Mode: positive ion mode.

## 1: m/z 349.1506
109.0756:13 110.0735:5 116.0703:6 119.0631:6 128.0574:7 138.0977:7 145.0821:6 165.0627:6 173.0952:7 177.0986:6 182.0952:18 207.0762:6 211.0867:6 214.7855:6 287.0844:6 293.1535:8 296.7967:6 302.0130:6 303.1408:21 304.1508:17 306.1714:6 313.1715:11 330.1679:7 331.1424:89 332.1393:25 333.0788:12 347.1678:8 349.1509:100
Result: Candidate ion formulas, none certain: C19H20F3N2O+ (score 0.98, explains 49%). The first would be C19H19F3N2O as [M+H]+. Under C19H20F3N2O+: fragments: 331.1424 C19H18F3N2+, 304.1508 C18H20F2NO+, 211.0867 C13H11N2O+, 182.0952 C13H12N+, 173.0952 C12H13O+, 165.0627 C6H8F3N2+, 145.0821 C8H11F2+, 109.0756 C6H9N2+. Eluted at 0.9 min.

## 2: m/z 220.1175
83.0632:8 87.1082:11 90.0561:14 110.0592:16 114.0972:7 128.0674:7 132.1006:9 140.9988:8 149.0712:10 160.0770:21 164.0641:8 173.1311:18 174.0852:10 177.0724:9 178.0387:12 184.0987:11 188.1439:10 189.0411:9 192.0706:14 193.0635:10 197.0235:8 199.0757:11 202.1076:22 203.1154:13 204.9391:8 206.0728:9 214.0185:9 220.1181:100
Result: Composition C9H18NO5+; not identified further. Eluted at 0.9 min.

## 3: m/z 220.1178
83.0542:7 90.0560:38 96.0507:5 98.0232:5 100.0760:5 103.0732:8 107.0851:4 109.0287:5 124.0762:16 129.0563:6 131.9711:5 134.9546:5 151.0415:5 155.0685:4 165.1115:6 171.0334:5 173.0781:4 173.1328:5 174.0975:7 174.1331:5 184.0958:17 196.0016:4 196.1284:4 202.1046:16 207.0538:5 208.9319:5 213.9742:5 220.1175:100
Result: Composition C9H18NO5+; not identified further. Eluted at 0.9 min.

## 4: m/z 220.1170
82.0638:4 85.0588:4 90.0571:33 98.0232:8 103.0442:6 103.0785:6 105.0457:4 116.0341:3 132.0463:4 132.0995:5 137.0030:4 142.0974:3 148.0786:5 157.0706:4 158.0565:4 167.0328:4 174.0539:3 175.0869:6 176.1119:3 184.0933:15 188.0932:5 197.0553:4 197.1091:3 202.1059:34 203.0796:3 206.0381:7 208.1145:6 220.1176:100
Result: [M+H]+ of C9H17NO5; best candidate, uncertain: pantothenic acid, CC(C)(CO)C(O)C(=O)NCCC(=O)O. Eluted at 0.9 min.

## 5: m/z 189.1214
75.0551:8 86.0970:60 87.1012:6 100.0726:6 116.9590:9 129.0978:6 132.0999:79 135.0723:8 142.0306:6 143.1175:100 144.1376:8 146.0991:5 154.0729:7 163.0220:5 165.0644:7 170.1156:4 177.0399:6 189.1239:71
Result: Fragments with one fitting formula: 143.1175 C7H15N2O+, 75.0551 C2H7N2O+. Eluted at 1.0 min.

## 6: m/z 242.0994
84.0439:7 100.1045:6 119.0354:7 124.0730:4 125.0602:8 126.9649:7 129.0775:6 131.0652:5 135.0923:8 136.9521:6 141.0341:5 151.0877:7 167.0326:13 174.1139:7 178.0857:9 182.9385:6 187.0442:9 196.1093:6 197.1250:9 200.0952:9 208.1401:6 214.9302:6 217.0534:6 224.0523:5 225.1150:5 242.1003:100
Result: Composition C9H17NNaO5+; not identified further. This ion alone may not settle the call. Eluted at 1.0 min.

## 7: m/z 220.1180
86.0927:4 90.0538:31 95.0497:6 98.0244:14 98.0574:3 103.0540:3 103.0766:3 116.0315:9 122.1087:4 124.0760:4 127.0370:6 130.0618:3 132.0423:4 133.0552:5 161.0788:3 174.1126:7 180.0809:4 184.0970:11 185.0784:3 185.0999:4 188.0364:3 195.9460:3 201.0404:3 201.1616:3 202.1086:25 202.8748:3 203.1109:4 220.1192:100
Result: Mass differences fit 2 H2O to 184.0970, CH2O2 to 174.1126. Fragments with one fitting formula: 174.1126 C8H16NO3+. Eluted at 1.0 min.

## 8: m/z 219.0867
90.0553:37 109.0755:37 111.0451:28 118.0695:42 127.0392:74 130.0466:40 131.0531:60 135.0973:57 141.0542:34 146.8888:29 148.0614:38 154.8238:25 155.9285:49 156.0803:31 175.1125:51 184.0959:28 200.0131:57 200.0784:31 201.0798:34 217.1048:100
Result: Best ion formula, uncertain: C10H11N4O2+. Possibly formed in the source. Eluted at 1.1 min.

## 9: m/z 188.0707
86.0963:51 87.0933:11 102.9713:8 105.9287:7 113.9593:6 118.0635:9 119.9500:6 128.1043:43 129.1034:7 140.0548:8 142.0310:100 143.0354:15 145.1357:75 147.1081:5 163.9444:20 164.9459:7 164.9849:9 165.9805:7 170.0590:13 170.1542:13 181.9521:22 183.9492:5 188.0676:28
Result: Best ion formula, uncertain: C11H10NO2+. This scan alone may not settle the call. Some main peaks are unassigned, so the spectrum may be mixed. Eluted at 1.5 min.

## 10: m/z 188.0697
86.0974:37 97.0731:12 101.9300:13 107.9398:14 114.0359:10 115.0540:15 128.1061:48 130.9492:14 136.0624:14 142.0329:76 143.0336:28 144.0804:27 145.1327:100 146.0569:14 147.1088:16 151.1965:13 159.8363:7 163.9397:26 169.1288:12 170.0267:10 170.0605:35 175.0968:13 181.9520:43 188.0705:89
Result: Best ion formula, uncertain: C11H10NO2+. This scan alone may not settle the call. Eluted at 1.5 min.

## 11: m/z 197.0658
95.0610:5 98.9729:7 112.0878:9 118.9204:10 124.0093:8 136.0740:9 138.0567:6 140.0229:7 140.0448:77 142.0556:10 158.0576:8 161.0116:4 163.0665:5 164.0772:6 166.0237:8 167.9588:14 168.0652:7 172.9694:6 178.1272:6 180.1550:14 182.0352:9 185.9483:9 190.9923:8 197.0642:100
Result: Mass differences fit CH5N to 166.0237. Fragments with one fitting formula: 166.0237 C6H4N3O3+, 140.0448 C5H6N3O2+. Eluted at 1.5 min.

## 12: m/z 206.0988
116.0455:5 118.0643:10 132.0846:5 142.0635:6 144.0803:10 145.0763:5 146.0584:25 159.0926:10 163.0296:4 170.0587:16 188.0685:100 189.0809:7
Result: Fragments with one fitting formula: 144.0803 C10H10N+, 118.0643 C8H8N+. Eluted at 1.5 min.

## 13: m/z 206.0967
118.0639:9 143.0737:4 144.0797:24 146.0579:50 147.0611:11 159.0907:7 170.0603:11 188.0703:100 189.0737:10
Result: Fragments with one fitting formula: 144.0797 C10H10N+. Eluted at 1.5 min.

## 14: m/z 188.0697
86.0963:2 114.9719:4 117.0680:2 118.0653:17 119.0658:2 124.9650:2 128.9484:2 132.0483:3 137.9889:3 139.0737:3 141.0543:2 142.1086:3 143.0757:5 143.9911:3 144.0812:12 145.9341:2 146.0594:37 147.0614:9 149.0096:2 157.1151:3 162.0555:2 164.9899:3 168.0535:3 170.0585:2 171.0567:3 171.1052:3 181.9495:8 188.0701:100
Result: Best ion formula, uncertain: C11H10NO2+. (p = 0.86). Eluted at 1.6 min.
Assigned peaks: 188.0701: C11H10NO2+ (precursor); 146.0594: C9H8NO+ loss of C2H2O; 144.0812: C10H10N+ loss of CO2; 118.0653: C8H8N+ loss of C3H2O2

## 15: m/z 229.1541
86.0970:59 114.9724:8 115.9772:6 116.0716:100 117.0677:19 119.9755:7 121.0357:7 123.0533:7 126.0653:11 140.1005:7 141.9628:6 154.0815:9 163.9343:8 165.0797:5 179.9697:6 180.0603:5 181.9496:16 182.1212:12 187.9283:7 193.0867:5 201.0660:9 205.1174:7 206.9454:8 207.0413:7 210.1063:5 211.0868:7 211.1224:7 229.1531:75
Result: Composition C11H21N2O3+; not identified further. This scan alone may not settle the call. Eluted at 1.7 min.

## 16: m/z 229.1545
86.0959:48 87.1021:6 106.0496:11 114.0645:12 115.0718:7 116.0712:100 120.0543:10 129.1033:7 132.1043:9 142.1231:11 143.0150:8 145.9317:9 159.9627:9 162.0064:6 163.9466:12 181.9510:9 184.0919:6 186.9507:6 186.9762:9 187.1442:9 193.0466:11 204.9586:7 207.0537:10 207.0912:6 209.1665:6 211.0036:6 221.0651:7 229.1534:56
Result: Likely formula C11H20N2O3 ([M+H]+, ion C11H21N2O3+). (p = 0.84). Eluted at 1.7 min.
Assigned peaks: 229.1534: C11H21N2O3+ (precursor); 187.1442: C9H19N2O2+ loss of C2H2O; 142.1231: C8H16NO+ loss of C3H5NO2; 116.0712: C5H10NO2+; 106.0496: C3H8NO3+; 86.0959: C5H12N+
Candidates for C11H20N2O3 [M+H]+, with the chance of each: Leucylproline, CC(C)CC(N)C(=O)N1CCCC1C(=O)O (0.06); H-Ile-Pro-OH, CCC(C)C(N)C(=O)N1CCCC1C(=O)O (0.06); other (0.88)

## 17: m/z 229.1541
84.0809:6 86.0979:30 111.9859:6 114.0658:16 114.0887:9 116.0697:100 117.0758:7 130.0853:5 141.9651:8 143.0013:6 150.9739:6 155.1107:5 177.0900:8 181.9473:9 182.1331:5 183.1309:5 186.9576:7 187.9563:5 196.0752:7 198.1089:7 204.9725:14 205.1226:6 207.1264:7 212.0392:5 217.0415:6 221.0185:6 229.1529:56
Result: Likely formula C11H20N2O3 ([M+H]+, ion C11H21N2O3+). Class: Carboxylic acids and derivatives. (p = 0.88). Eluted at 1.8 min.
Assigned peaks: 229.1529: C11H21N2O3+ (precursor); 130.0853: C6H12NO2+ loss of C5H9NO; 116.0697: C5H10NO2+; 84.0809: C5H10N+
Candidates for C11H20N2O3 [M+H]+, with the chance of each: H-Ile-Pro-OH, CCC(C)C(N)C(=O)N1CCCC1C(=O)O (0.19); Leucylproline, CC(C)CC(N)C(=O)N1CCCC1C(=O)O (0.03); other (0.78)

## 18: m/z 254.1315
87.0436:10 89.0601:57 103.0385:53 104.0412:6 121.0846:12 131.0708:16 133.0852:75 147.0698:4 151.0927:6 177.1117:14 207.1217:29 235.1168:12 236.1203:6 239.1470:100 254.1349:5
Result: No annotation. Eluted at 1.9 min.

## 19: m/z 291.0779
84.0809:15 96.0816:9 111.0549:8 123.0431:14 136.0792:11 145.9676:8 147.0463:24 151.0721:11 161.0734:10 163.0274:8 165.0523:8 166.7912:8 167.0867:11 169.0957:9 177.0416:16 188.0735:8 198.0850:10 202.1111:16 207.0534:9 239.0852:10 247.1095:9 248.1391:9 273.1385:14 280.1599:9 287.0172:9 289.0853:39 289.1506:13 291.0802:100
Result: Fragments with one fitting formula: 111.0549 C5H7N2O+, 84.0809 C5H10N+. Often a marker: 84.0809 (lysine or pipecolate immonium); isomers are possible. Eluted at 1.9 min.

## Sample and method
Organism or sample type: Homo sapiens
Mass spectrometer: maXis
Study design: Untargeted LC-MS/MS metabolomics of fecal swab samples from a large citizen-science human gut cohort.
Clinical group: healthy
Extract: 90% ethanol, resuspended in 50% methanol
Material: feces
Study: AmericanGut3K dataset
